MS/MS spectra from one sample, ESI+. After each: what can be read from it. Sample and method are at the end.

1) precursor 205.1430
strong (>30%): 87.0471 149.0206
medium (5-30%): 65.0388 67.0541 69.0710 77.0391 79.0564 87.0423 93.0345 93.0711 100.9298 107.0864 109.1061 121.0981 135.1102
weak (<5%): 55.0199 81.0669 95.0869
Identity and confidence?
By mass alone: 69.0710 C5H9+. RT 1526 s.

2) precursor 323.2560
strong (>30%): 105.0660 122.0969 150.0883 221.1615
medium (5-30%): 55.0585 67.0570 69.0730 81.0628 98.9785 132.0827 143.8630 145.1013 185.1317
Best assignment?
By mass alone: 122.0969 C8H12N+. RT 1556 s.

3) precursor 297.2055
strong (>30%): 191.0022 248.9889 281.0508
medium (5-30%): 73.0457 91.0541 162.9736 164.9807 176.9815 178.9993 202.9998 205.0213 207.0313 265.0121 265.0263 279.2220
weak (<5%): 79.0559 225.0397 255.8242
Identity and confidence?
Reads as siloxane background ion. (p = 0.95). RT 1497 s.

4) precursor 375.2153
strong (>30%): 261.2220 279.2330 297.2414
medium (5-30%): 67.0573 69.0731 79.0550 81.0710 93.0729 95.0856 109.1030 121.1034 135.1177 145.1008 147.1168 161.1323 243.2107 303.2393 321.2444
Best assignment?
Ion formula probably C22H31O5+. RT 1497 s.

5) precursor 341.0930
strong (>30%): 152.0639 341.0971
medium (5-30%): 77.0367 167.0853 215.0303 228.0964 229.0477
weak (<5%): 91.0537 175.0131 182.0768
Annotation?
Ion formula probably C19H18O4P+. This scan alone may not settle the call. RT 1513 s.

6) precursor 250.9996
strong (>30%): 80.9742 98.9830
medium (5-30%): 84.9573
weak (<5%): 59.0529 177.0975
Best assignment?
Likely formula C6H13Cl2O4P ([M+H]+, ion C6H14Cl2O4P+). Likely class: Organic phosphoric acids and derivatives. (p = 0.81). RT 1518 s.
Structure candidates for C6H13Cl2O4P [M+H]+, most likely first: Bis-(1-chloro-2-propyl) phosphate, CC(CCl)OP(=O)(O)OC(C)CCl, p=51% | bis(2-chloropropyl) hydrogen phosphate, CC(Cl)COP(=O)(O)OCC(C)Cl, p=5% | none of these, p=44%
Peak assignments: 98.9830 H4O4P+

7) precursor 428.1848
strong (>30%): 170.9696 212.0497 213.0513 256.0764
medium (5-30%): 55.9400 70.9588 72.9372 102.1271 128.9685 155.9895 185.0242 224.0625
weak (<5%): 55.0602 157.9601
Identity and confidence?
Tentative formulas, best first: C19H30N3O6S+ (score 0.10, explains 74%). By mass alone: 102.1271 C6H16N+. RT 1500 s.

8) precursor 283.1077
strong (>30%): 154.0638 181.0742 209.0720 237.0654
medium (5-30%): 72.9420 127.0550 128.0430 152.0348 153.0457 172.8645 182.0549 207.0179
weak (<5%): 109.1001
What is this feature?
Likely formula C16H14N2O3 ([M+H]+, ion C16H15N2O3+). (p = 0.82). RT 1546 s.
Peak assignments: 237.0654 C14H9N2O2+ (loss of C2H6O) | 209.0720 C13H9N2O+ (loss of C3H6O2) | 152.0348 C7H6NO3+ | 127.0550 C10H7+

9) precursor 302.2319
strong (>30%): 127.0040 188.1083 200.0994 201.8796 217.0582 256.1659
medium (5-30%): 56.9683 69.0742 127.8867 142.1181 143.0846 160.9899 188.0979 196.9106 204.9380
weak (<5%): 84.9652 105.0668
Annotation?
Ion formula probably C16H32NO4+. Much of the strong signal is not assigned to this ion. RT 1551 s.

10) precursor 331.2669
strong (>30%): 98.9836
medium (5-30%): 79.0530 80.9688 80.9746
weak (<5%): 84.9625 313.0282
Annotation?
Ion formula probably C18H36NO4+. The selected precursor is its M+1 isotope peak. RT 1539 s.

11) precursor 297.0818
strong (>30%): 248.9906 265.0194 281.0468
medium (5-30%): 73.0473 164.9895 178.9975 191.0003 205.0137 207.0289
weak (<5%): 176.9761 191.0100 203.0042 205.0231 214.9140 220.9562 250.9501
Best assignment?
Reads as siloxane background ion. (p = 0.95). RT 1513 s.

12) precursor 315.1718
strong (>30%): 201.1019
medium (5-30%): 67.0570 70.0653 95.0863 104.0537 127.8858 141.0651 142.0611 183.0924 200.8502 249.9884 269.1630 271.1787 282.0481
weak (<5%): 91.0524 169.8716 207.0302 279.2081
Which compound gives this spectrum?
Tentative formulas, best first: C18H23N2O3+ (score 0.37, explains 47%). By mass alone: 95.0863 C7H11+, 70.0653 C4H8N+. RT 1555 s.

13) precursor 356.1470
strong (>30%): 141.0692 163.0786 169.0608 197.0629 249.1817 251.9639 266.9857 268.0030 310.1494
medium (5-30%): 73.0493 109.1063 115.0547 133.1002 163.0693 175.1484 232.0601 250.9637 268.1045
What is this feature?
Ion formula probably C20H22NO5+. Much of the strong signal is not assigned to this ion. RT 1496 s.

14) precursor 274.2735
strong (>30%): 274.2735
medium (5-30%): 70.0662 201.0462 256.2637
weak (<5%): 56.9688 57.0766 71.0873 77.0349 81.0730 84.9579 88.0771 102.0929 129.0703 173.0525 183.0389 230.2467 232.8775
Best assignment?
Ion formula C16H36NO2+; adduct and structure open. RT 1515 s.

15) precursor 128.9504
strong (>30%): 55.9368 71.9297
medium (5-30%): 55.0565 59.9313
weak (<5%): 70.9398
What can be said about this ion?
Reads as inorganic or metal-containing ion. (p = 0.80). RT 1501 s.

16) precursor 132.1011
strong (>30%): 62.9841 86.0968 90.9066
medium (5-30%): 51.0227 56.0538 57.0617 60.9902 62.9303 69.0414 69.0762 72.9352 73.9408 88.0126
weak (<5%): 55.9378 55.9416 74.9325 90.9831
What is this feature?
Likely formula C6H13NO2 ([M+H]+, ion C6H14NO2+). Much of the strong signal is not assigned to this ion. RT 1499 s.

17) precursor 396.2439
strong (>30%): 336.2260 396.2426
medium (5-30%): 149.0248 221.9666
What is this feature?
Ion formula probably C20H36NaO6+. The selected precursor is its M+1 isotope peak. (p = 0.77). RT 1535 s.

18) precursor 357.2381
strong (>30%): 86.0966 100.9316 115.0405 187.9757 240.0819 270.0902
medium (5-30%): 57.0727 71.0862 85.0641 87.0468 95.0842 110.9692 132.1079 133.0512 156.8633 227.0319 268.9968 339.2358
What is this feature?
By mass alone: 86.0966 C5H12N+, 71.0862 C5H11+. RT 1549 s.

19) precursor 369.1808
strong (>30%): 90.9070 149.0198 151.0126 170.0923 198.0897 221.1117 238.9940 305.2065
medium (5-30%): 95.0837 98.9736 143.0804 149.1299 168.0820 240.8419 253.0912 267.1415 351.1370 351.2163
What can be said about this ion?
Likely formula C21H24N2O4 ([M+H]+, ion C21H25N2O4+). Much of the strong signal is not assigned to this ion. RT 1532 s.

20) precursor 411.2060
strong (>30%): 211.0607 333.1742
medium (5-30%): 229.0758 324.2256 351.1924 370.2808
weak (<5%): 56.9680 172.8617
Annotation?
Tentative formulas, best first: C18H37O6P2+ (score 0.21, explains 74%). RT 1531 s.

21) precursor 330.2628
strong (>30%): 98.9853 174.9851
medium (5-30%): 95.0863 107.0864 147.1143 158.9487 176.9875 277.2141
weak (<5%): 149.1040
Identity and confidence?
By mass alone: 107.0864 C8H11+, 95.0863 C7H11+. RT 1512 s.

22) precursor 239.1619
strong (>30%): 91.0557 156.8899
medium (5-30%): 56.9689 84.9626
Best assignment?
Ion formula probably C12H24NaO3+. This ion alone may not settle the call. Much of the strong signal is not assigned to this ion. RT 1549 s.

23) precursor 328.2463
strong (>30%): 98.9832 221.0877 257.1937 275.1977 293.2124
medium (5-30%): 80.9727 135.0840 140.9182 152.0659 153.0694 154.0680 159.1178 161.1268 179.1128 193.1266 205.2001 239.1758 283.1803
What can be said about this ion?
Ion formula probably C18H34NO4+. Much of the strong signal is not assigned to this ion. RT 1563 s.

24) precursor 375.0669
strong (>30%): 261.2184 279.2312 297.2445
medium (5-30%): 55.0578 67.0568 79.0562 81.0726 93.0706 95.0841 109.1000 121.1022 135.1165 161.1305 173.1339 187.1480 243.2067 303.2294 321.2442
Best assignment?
By mass alone: 135.1165 C10H15+, 121.1022 C9H13+, 93.0706 C7H9+. RT 1497 s.

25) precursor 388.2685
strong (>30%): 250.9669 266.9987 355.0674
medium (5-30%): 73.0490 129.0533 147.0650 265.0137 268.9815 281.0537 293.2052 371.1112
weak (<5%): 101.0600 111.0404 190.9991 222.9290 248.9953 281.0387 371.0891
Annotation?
Reads as siloxane background ion. (p = 0.95). RT 1552 s.

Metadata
Source given for the study: vinegar
Mass spectrometer: Agilent 5977B,  TripleTOF5600
Material: commercial vinegar
Data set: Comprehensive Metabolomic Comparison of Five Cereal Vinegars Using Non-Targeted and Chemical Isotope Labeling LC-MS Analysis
